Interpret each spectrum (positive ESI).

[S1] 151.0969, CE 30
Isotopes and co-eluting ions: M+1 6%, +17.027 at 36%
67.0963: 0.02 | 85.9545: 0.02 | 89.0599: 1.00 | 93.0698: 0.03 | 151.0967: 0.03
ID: Likely formula C6H14O4 ([M+H]+, ion C6H15O4+). (p = 0.77). Observed at 2.9 min.
Structure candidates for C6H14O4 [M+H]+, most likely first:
Triethylene glycol, OCCOCCOCCO, p=0.41
other, p=0.59
Peak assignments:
89.0599 C4H9O2+ (loss of C2H6O2)
151.0967 C6H15O4+ (precursor)

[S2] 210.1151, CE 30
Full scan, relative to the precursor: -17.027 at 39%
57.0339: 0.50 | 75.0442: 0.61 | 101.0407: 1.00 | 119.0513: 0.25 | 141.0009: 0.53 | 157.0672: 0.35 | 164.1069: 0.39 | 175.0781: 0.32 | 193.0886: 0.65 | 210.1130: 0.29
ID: Best ion formula, uncertain: C11H16NO3+. Observed at 2.9 min.

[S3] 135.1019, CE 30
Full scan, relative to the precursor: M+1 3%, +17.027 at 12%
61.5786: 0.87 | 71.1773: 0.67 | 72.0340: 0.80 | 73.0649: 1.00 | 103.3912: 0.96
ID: Composition C6H15O3+; not identified further. This scan alone may not settle the call. Some main peaks are unassigned, so the spectrum may be mixed. Observed at 2.9 min.

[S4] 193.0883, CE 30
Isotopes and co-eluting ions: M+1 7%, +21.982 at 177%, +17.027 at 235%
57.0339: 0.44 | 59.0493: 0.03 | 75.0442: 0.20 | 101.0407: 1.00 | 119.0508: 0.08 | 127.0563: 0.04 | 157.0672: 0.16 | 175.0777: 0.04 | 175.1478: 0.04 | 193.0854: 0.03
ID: Precursor loses 2 H2O to 157.0672. Small ions: 75.0442 C3H7O2+, 57.0339 C3H5O+. Observed at 2.9 min.

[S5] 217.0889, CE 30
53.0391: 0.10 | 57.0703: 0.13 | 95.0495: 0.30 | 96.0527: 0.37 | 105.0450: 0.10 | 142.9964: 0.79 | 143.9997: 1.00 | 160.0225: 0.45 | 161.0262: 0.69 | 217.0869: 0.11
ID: Reads as magnesium adduct ion (MgC4H16N3O4Na+). (p = 0.55). Observed at 2.9 min.

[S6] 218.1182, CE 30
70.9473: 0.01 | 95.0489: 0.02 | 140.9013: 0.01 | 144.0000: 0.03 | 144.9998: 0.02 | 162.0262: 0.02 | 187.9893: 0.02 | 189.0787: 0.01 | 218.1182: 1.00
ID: Composition C13H16NO2+; not identified further. This scan alone may not settle the call. Observed at 2.9 min.

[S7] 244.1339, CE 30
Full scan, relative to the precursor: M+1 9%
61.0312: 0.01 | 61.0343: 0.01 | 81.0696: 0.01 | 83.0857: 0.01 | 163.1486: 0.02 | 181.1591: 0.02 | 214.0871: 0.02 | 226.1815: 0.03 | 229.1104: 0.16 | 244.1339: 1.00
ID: Likely formula C15H17NO2 ([M+H]+, ion C15H18NO2+). (p = 0.72). Observed at 2.9 min.
Structure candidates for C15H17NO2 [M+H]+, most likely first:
4-methoxy-N-(4-methoxyphenyl)-N-methylaniline, COc1ccc(N(C)c2ccc(OC)cc2)cc1, p=0.17
5,8-dimethoxy-1,2,3,4-tetrahydroacridine, COc1ccc(OC)c2nc3c(cc12)CCCC3, p=0.05
other, p=0.78
Peak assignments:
81.0696 C6H9+ (loss of C9H9NO2)
83.0857 C6H11+ (loss of C9H7NO2)
214.0871 C13H12NO2+ (loss of C2H6)
229.1104 C14H15NO2+•
244.1339 C15H18NO2+ (precursor)

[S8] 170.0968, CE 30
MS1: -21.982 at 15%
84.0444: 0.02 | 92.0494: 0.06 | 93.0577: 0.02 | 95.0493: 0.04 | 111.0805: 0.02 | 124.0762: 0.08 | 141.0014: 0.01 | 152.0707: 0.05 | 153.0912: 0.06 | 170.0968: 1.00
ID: Composition C12H12N+; not identified further. Observed at 3.0 min.

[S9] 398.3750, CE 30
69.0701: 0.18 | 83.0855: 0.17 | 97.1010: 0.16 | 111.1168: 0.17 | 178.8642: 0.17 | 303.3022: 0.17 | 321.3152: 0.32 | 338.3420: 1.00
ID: Best ion formula, uncertain: C23H48N3O2+. (p = 0.60). Observed at 3.0 min.
Peak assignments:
69.0701 C5H9+
83.0855 C6H11+
97.1010 C7H13+
111.1168 C8H15+
303.3022 C17H39N2O2+ (loss of C6H9N)
321.3152 C22H41O+ (loss of CH7N3O)
338.3420 C22H44NO+ (loss of CH4N2O)

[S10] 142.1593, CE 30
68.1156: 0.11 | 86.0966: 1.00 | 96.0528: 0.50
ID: Composition C9H20N+; not identified further. (p = 1.00) The spectrum may be mixed. Observed at 3.0 min.
Peak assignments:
86.0966 C5H12N+ (loss of C4H8)

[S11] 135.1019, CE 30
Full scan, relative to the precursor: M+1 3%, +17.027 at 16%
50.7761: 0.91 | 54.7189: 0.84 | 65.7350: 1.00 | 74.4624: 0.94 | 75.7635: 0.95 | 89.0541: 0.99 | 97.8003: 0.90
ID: Composition C6H15O3+; not identified further. This scan alone may not settle the call. Some main peaks are unassigned, so the spectrum may be mixed. Observed at 3.0 min.

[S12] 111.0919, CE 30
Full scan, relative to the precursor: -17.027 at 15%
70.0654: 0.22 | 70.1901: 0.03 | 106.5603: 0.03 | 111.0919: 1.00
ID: Composition C6H11N2+; not identified further. This scan alone may not settle the call. (p = 0.97). Observed at 3.0 min.
Peak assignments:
70.0654 C4H8N+ (loss of C2H3N)
111.0919 C6H11N2+ (precursor)

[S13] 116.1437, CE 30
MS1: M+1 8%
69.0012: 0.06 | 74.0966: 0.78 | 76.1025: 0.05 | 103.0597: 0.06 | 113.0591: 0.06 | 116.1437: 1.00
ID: Likely formula C7H17N ([M+H]+, ion C7H18N+). (p = 0.81). Observed at 3.1 min.
Structure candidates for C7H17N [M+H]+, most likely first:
CCCN(CC)CC, p=0.25
Heptylamine, CCCCCCCN, p=0.06
N-methyl-N-propan-2-ylpropan-2-amine, CC(C)N(C)C(C)C, p=0.04
other, p=0.65
Peak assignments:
74.0966 C4H12N+ (loss of C3H6)
116.1437 C7H18N+ (precursor)

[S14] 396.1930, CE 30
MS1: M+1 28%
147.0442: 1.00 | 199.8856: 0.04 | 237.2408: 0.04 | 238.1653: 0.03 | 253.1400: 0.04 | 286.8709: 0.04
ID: Best ion formula, uncertain: C22H26N3O4+. (p = 0.82). Observed at 3.1 min.
Peak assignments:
147.0442 C9H7O2+

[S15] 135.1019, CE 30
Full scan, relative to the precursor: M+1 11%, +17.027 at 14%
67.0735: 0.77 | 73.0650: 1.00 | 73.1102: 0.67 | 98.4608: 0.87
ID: Composition C6H15O3+; not identified further. This scan alone may not settle the call. Some main peaks are unassigned, so the spectrum may be mixed. Observed at 3.1 min.

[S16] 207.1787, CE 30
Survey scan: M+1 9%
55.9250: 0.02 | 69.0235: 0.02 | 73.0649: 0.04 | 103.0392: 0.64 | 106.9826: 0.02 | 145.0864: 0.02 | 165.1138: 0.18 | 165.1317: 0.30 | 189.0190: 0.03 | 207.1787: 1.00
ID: Precursor loses C3H6 to 165.1317. Observed at 3.1 min.

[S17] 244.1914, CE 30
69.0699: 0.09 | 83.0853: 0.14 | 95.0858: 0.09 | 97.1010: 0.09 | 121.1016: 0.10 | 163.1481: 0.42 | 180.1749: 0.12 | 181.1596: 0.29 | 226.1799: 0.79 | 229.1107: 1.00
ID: Best ion formula, uncertain: C13H26NO3+. (p = 0.82) The spectrum may be mixed. Observed at 3.1 min.
Structure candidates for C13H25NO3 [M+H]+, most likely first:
12-formamidododecanoic acid, O=CNCCCCCCCCCCCC(=O)O, p=0.09
N-Undecanoylglycine, CCCCCCCCCCC(=O)NCC(=O)O, p=0.03
other, p=0.88
Peak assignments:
69.0699 C5H9+ (loss of C8H17NO3)
83.0853 C6H11+ (loss of C7H15NO3)
95.0858 C7H11+ (loss of C6H15NO3)
97.1010 C7H13+ (loss of C6H13NO3)
121.1016 C9H13+ (loss of C4H13NO3)
163.1481 C12H19+ (loss of CH7NO3)
180.1749 C12H22N+ (loss of CH2O2 + H2O)
181.1596 C12H21O+ (loss of CH5NO2)
226.1799 C13H24NO2+ (loss of H2O)

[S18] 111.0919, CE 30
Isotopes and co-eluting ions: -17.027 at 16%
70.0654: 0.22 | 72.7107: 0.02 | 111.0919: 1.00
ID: Composition C6H11N2+; not identified further. This scan alone may not settle the call. (p = 0.96). Observed at 3.2 min.
Peak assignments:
70.0654 C4H8N+ (loss of C2H3N)
111.0919 C6H11N2+ (precursor)

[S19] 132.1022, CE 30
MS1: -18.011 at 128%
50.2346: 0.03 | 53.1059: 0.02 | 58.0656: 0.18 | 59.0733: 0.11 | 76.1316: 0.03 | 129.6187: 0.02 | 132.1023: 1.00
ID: Composition C6H14NO2+; not identified further. Class: Carboxylic acids and derivatives. (p = 1.00). Observed at 3.2 min.
Peak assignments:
58.0656 C3H8N+ (loss of C3H6O2)
132.1023 C6H14NO2+ (precursor)

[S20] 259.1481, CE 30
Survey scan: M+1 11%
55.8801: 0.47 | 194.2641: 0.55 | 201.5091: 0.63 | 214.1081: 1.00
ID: Best ion formula, uncertain: C12H21N2O4+. What was isolated is the M+2 isotope of that ion. Observed at 3.2 min.

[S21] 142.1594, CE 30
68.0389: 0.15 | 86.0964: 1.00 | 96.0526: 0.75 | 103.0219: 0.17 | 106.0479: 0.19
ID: Composition C9H20N+; not identified further. Some main peaks are unassigned, so the spectrum may be mixed. Observed at 3.2 min.

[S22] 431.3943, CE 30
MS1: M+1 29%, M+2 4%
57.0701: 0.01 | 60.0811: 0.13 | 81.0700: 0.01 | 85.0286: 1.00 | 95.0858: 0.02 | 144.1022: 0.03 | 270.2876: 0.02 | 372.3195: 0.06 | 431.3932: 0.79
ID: Small ions: 85.0286 C4H5O2+, 60.0811 C3H10N+. Commonly read as 85.0286 (the acylcarnitine marker), though other structures fit. Observed at 3.2 min.

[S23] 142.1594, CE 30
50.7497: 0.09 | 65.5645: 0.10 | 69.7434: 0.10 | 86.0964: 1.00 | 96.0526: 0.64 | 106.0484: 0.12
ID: Composition C9H20N+; not identified further. (p = 1.00) The spectrum may be mixed. Observed at 3.3 min.
Peak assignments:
86.0964 C5H12N+ (loss of C4H8)

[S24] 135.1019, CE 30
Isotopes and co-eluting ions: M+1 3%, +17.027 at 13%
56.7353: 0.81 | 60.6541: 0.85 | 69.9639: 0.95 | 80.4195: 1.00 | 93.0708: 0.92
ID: Best ion formula, uncertain: C6H15O3+. This scan alone may not settle the call. Some main peaks are unassigned, so the spectrum may be mixed. Observed at 3.3 min.

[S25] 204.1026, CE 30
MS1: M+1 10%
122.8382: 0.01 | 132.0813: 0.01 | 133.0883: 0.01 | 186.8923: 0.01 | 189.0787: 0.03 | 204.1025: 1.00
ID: Likely formula C12H13NO2 ([M+H]+, ion C12H14NO2+). (p = 0.74). Observed at 3.3 min.
Structure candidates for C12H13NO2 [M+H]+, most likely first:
7-(Dimethylamino)-4-methylcoumarin, Cc1cc(=O)oc2cc(N(C)C)ccc12, p=0.27
8-methoxy-5,6-dimethyl-2H-isoquinolin-1-one, COc1cc(C)c(C)c2cc[nH]c(=O)c12, p=0.04
other, p=0.69
Peak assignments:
132.0813 C9H10N+ (loss of C3H4O2)
189.0787 C11H11NO2+•
204.1025 C12H14NO2+ (precursor)

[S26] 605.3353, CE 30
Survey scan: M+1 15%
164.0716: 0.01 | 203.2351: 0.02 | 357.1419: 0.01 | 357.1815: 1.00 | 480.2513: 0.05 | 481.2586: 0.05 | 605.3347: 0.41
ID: Likely formula C34H44N4O6 ([M+H]+, ion C34H45N4O6+). (p = 0.79). Observed at 3.3 min.
Peak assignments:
357.1815 C20H25N2O4+
480.2513 C27H34N3O5+ (loss of C7H11NO)
605.3347 C34H45N4O6+ (precursor)

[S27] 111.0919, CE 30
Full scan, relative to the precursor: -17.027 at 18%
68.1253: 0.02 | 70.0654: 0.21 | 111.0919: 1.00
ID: Composition C6H11N2+; not identified further. This scan alone may not settle the call. (p = 0.97). Observed at 3.3 min.
Peak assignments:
70.0654 C4H8N+ (loss of C2H3N)
111.0919 C6H11N2+ (precursor)

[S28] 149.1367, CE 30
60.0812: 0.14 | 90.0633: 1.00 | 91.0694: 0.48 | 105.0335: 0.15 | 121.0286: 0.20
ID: Precursor loses C3H9N to 90.0633. Observed at 3.3 min.

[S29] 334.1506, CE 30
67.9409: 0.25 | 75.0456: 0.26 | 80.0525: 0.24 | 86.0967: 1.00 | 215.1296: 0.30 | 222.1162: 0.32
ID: Best ion formula, uncertain: C14H24NO8+. This scan alone may not settle the call. Observed at 3.3 min.

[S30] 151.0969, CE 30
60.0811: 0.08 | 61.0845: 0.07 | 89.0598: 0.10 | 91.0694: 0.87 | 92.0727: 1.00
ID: Composition C6H15O4+; not identified further. Some main peaks are unassigned, so the spectrum may be mixed. The spectrum may be mixed. Observed at 3.3 min.

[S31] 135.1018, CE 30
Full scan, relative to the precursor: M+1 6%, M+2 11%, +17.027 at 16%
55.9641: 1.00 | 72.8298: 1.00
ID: Best ion formula, uncertain: C6H15O3+. This scan alone may not settle the call. Some main peaks are unassigned, so the spectrum may be mixed. Observed at 3.3 min.

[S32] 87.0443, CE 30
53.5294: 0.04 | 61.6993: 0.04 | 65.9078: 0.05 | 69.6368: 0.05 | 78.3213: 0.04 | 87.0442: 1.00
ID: Composition C4H7O2+; not identified further. May be an in-source fragment. Observed at 3.4 min.

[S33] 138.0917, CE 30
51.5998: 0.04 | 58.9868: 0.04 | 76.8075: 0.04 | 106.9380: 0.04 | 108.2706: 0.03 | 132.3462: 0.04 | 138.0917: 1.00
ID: Composition C8H12NO+; not identified further. This scan alone may not settle the call. Observed at 3.4 min.

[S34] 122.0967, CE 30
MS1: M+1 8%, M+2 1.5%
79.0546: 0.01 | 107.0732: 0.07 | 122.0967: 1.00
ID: Likely formula C8H11N ([M+H]+, ion C8H12N+). This scan alone may not settle the call. (p = 0.80). Observed at 3.4 min.
Structure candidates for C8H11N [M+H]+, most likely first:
2,4-Dimethylaniline, Cc1ccc(N)c(C)c1, p=0.31
2,4,6-Trimethylpyridine, Cc1cc(C)nc(C)c1, p=0.12
N,N-Dimethylaniline, CN(C)c1ccccc1, p=0.07
other, p=0.50
Peak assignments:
79.0546 C6H7+ (loss of C2H5N)
107.0732 C7H9N+•
122.0967 C8H12N+ (precursor)

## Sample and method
MS platform: Thermo Q Exactive Plus Orbitrap
Study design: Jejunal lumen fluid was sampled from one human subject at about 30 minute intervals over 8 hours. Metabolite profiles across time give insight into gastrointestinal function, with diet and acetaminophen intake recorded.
Run type: pooled QC
Method: HILIC, positive mode
Sample metadata: material: Jejunum
Project: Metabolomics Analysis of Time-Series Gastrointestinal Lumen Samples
